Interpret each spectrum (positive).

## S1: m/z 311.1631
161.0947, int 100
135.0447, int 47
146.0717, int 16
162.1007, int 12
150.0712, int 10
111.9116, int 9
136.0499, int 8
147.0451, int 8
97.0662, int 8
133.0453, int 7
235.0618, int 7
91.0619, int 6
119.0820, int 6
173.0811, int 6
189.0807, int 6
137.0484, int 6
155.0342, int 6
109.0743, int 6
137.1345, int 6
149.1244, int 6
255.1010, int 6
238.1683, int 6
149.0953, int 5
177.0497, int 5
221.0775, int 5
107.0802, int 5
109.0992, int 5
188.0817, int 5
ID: Fragment formulas: 255.1010 C16H15O3+, 135.0447 C8H7O2+. [M+H]+ of C20H22O3; best candidate, uncertain: Avobenzone, COc1ccc(C(=O)CC(=O)c2ccc(C(C)(C)C)cc2)cc1. It comes off at 7.6 min.

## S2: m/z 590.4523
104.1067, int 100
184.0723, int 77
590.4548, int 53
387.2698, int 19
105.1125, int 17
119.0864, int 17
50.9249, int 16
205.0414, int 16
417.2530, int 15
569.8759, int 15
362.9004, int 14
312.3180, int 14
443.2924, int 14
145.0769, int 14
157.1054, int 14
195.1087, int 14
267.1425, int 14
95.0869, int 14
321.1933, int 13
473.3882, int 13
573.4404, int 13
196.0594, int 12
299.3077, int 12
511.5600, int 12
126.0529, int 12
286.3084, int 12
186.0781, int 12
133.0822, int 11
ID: Fragments with one fitting formula: 119.0864 C9H11+, 104.1067 C5H14NO+. It comes off at 8.3 min.

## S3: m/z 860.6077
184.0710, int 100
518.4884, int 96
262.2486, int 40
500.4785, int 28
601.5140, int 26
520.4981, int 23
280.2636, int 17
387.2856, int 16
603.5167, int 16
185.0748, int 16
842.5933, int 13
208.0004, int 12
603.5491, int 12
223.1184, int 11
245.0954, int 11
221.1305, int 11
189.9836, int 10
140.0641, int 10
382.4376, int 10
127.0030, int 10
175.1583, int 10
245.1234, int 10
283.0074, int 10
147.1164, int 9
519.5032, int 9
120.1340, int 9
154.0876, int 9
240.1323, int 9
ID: Mass differences fit H2O to 842.5933. Fragments with one fitting formula: 147.1164 C11H15+, 127.0030 C5H3O4+. It comes off at 8.7 min.

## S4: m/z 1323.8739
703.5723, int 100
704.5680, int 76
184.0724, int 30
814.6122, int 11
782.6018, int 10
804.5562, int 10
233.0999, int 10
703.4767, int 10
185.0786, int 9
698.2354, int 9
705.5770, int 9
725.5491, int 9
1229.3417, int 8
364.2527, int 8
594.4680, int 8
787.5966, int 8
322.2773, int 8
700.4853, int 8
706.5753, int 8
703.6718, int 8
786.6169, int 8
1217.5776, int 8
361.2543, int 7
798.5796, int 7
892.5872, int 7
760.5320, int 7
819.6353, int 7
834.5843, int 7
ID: Tentative composition C73H129O16P2+. Much of the strong signal is not assigned to this ion. It comes off at 8.8 min.

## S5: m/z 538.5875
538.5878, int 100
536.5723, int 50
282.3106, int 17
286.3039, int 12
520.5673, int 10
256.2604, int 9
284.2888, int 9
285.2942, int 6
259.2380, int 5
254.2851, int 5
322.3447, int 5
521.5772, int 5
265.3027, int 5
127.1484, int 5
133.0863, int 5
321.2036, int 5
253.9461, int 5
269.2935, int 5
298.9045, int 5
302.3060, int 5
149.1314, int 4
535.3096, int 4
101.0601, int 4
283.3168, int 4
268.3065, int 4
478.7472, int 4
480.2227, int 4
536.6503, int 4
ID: Fragments with one fitting formula: 133.0863 C6H13O3+, 127.1484 C9H19+, 101.0601 C5H9O2+. It comes off at 9.7 min.

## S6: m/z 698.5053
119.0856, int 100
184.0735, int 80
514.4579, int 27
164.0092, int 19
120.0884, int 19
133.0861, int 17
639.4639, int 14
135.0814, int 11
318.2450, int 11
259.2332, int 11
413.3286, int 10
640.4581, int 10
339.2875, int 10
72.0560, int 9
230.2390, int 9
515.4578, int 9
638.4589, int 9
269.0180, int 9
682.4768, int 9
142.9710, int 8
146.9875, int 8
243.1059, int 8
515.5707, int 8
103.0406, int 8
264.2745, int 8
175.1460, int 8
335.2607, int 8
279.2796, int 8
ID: Fragments with one fitting formula: 133.0861 C6H13O3+, 119.0856 C9H11+. It comes off at 10.2 min.

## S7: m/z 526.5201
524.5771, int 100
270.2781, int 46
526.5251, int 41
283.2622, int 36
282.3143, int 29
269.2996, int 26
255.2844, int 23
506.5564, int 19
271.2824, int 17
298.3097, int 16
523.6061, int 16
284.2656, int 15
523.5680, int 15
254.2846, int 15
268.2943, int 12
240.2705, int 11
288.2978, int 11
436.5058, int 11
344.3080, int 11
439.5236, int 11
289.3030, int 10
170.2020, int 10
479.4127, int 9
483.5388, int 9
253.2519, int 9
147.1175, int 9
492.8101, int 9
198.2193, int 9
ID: Peaks explained: 283.2622 C18H35O2+, 282.3143 C19H40N+, 270.2781 C17H36NO+. Tentative composition C33H68NO3+. It comes off at 10.2 min.

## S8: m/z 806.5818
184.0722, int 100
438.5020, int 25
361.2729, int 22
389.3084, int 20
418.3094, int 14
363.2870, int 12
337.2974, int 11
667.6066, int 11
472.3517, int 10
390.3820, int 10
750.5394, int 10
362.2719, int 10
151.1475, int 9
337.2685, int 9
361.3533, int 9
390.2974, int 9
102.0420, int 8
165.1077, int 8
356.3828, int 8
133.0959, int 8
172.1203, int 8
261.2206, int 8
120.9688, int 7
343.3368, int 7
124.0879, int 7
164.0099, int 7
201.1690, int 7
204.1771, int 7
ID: Fragments with one fitting formula: 151.1475 C11H19+, 133.0959 C5H13N2O2+. It comes off at 10.5 min.

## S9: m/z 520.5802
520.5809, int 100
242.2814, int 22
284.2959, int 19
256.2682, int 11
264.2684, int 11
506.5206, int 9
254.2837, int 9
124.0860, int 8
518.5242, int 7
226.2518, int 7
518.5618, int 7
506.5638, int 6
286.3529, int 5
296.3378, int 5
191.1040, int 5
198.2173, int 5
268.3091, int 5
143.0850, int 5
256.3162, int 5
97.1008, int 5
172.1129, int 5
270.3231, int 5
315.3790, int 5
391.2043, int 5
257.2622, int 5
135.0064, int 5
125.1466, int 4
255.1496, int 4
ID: Fragments with one fitting formula: 172.1129 C12H14N+, 143.0850 C11H11+, 97.1008 C7H13+. It comes off at 10.8 min.

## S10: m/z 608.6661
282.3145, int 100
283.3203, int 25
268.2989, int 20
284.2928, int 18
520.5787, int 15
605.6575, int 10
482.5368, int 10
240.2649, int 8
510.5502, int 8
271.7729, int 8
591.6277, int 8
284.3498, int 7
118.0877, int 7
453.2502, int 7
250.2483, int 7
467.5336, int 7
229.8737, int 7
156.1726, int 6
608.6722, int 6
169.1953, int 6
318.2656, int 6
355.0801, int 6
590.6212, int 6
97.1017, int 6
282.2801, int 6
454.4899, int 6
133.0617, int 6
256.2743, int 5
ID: Tentative composition C41H86NO+. A better scan would help confirm this. It comes off at 11.1 min.

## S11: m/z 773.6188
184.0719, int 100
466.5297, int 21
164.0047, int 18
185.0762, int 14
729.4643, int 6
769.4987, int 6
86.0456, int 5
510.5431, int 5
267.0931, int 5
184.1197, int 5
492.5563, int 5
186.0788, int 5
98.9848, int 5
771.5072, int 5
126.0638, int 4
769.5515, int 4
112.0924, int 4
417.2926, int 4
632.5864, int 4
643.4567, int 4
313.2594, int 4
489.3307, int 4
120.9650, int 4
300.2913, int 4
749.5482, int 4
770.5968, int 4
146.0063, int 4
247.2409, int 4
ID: Fragments: 489.3307 C26H50O6P+, 300.2913 C18H38NO2+, 247.2409 C18H31+, 98.9848 H4O4P+. Tentative composition C43H86N2O7P+. Likely class: Glycerophospholipids. It comes off at 11.6 min.

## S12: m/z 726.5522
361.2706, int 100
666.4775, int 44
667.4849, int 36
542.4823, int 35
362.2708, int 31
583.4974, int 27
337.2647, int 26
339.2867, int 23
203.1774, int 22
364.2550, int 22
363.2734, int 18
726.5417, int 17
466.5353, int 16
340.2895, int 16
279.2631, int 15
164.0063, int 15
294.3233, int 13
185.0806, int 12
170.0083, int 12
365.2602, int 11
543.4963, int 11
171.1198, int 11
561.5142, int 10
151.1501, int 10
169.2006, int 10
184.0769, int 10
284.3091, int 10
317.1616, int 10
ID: Fragments with one fitting formula: 170.0083 C6H4NO5+. It comes off at 12.0 min.

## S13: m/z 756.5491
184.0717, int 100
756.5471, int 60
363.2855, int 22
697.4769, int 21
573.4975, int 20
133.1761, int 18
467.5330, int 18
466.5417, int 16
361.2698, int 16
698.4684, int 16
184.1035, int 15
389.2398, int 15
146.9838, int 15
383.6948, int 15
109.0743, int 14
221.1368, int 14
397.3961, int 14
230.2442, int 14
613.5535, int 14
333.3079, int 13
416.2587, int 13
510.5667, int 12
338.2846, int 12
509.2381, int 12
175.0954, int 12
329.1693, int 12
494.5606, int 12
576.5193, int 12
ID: Tentative composition C42H79NO8P+. A better scan would help confirm this. It comes off at 12.2 min.

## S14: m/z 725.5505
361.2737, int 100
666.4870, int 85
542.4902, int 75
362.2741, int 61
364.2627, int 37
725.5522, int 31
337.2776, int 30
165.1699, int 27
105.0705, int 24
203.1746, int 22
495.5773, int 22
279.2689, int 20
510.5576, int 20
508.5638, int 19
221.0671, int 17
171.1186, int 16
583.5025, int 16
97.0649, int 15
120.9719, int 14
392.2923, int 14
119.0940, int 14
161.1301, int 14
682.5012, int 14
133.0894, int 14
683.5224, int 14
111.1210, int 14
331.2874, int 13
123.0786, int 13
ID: Fragments with one fitting formula: 105.0705 C8H9+. It comes off at 12.4 min.

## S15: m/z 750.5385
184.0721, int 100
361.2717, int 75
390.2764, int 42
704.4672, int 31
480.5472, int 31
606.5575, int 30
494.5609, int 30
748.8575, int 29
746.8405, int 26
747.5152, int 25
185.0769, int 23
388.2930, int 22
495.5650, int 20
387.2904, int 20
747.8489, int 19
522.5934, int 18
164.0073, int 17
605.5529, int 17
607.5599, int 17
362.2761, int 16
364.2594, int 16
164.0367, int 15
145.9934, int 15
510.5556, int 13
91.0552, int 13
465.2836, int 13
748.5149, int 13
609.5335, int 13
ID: Fragments with one fitting formula: 91.0552 C7H7+. It comes off at 12.9 min.

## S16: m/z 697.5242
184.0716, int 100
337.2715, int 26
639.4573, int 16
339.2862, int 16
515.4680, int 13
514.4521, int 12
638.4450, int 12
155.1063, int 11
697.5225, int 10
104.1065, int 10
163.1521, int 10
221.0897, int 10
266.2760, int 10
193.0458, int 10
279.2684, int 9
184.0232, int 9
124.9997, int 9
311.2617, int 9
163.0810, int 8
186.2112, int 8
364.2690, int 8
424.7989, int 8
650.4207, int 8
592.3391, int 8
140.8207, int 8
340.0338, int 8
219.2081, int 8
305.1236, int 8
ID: Assigned ions: 279.2684 C19H35O+, 155.1063 C9H15O2+, 124.9997 C2H6O4P+, 104.1065 C5H14NO+. Tentative composition C39H74N2O6P+. It comes off at 13.3 min.

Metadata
Species named by the depositors: Pseudomonas aeruginosa group
Instrument: maXis
Material: sputum (uncultured)
Health: cystic fibrosis
Title: WinCF pH Experiments
Accession: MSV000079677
